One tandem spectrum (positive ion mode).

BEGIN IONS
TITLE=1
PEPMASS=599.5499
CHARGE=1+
140.1034 41
348.3524 63
374.3905 18
460.4929 632
461.4865 58 C31H61N2+
486.5127 100
487.5086 999
488.5272 92
539.4426 17
541.3719 10
543.3040 23
581.4842 37
582.5096 30
END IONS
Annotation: Likely formula C35H66N8 ([M+H]+, ion C35H67N8+). This scan alone may not settle the call. (p = 0.81). RT 16.5 min.
Ranked candidates for C35H66N8 [M+H]+: CC(C)(C)CC(C)(C)Nc1nc2nc(n1)N(C1CC(C)(C)NC(C)(C)C1)CCCCCCN2C1CC(C)(C)NC(C)(C)C1 (20%); Cc1nc(NC2CCCCC2)nc(N(CCCCCCN(C)C2CC(C)(C)NC(C)(C)C2)C2CC(C)(C)NC(C)(C)C2)n1 (5%); something else (75%)

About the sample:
Species: Homo sapiens
Instrument: LTQ Orbitrap Velos
Material: primary lung fibroblasts
Treatment: mock infection (control)
Method: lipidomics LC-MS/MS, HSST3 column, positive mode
Time: 24 h
Data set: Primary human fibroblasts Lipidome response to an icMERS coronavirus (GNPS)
